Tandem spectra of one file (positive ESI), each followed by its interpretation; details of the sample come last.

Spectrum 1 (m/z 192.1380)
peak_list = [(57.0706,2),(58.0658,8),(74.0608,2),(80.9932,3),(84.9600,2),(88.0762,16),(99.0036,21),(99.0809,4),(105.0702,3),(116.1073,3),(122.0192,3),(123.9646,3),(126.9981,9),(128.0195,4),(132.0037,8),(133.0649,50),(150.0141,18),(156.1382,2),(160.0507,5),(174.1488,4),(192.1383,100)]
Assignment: C12H18NO+; most likely C12H17NO as [M+H]+. No structure assigned. RT 254 s.
Fragment ions: 58.0658 = C3H8N+ (loss of C9H10O); 88.0762 = C4H10NO+ (loss of C8H8); 99.0809 = C6H11O+ (loss of C6H7N); 105.0702 = C8H9+ (loss of C4H9NO); 116.1073 = C6H14NO+ (loss of C6H4); 133.0649 = C9H9O+ (loss of C3H9N); 192.1383 = C12H18NO+ precursor

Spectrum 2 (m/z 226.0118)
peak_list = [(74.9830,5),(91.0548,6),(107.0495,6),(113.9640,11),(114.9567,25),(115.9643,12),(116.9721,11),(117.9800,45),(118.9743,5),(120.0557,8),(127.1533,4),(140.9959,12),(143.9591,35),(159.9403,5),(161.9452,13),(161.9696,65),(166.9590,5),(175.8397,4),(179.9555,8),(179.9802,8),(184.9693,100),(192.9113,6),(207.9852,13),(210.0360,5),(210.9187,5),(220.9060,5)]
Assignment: Likely inorganic or metal-containing ion. RT 199 s.

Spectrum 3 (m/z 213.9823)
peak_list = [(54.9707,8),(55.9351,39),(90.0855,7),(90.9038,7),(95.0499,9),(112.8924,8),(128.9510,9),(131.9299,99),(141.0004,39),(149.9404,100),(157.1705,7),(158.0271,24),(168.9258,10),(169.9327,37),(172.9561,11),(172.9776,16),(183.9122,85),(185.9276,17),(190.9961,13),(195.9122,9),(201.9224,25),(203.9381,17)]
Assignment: Likely inorganic or metal-containing ion. RT 191 s.

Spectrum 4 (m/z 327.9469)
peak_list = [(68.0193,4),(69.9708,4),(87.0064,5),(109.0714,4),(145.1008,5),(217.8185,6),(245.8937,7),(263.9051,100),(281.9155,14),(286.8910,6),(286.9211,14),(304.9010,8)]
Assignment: Likely inorganic or metal-containing ion. RT 187 s.

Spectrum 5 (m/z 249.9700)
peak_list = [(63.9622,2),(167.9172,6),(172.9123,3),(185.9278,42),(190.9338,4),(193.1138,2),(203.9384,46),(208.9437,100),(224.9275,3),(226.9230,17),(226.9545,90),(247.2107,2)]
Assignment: Likely inorganic or metal-containing ion. RT 187 s.

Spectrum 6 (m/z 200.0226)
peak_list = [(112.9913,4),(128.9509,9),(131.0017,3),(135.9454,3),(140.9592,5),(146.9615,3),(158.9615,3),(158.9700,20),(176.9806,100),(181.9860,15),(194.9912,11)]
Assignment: Likely inorganic or metal-containing ion. RT 207 s.

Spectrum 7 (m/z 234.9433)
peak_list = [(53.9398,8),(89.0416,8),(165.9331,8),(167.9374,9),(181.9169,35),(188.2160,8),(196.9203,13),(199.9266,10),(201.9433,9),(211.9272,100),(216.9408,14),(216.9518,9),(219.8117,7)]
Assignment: Likely inorganic or metal-containing ion. RT 189 s.

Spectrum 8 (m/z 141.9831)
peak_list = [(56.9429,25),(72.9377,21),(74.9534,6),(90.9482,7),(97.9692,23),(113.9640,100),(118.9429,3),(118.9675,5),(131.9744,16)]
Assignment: Likely inorganic or metal-containing ion. RT 249 s.

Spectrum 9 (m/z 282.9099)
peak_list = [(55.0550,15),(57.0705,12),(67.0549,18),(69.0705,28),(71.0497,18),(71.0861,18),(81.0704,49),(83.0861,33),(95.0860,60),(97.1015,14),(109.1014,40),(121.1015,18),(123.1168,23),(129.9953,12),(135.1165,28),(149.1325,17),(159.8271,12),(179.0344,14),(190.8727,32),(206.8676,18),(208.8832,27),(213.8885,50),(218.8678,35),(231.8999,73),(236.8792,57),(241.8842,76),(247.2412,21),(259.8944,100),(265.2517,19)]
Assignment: Likely inorganic or metal-containing ion. RT 187 s.

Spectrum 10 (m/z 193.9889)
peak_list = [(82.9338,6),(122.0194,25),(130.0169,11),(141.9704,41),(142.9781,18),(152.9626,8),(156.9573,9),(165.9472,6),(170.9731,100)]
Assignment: Likely inorganic or metal-containing ion. RT 201 s.

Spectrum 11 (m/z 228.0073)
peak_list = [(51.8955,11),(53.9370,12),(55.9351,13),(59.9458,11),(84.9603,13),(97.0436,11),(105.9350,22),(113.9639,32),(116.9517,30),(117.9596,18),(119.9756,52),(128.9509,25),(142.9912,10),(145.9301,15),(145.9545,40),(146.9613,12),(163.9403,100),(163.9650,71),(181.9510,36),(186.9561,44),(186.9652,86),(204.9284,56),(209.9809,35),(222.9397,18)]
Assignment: Likely inorganic or metal-containing ion. RT 205 s.

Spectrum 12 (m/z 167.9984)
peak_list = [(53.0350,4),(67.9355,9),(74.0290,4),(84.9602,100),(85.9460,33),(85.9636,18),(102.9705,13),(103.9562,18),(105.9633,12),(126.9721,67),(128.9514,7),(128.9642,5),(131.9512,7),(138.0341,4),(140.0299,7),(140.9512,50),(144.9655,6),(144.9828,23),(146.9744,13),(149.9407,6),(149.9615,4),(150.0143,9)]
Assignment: Likely inorganic or metal-containing ion. RT 204 s.

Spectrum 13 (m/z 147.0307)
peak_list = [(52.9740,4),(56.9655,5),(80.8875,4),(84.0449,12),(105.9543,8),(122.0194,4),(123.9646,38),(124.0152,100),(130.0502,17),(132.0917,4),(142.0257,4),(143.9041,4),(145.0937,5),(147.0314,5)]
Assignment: Small ions: 84.0449 C4H6NO+. RT 188 s.

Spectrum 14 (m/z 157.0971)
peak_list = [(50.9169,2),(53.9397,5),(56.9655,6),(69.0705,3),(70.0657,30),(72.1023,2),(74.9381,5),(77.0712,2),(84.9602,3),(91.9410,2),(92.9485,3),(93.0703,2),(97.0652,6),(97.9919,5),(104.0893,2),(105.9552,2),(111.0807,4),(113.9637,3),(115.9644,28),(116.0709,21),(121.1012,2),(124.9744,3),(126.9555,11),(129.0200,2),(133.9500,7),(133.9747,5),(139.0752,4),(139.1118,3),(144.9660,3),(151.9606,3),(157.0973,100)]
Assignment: Composition C7H13N2O2+; not identified further. RT 248 s.

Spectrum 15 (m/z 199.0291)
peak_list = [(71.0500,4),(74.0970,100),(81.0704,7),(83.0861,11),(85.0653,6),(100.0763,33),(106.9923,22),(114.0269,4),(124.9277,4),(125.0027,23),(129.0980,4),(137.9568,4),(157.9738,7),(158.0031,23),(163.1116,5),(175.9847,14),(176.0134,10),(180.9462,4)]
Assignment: Unassigned. RT 215 s.

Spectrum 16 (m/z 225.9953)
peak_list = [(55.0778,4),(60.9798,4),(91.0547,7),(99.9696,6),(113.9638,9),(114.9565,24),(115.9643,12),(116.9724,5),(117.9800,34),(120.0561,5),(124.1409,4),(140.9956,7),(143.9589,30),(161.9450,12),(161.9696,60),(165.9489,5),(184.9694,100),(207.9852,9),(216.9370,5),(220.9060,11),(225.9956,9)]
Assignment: Likely inorganic or metal-containing ion. RT 193 s.

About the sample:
Acquired on: Q Exactive
Run type: blank
Method: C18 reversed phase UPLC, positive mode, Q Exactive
Project: Massive Cotton pos gutcontent faeces
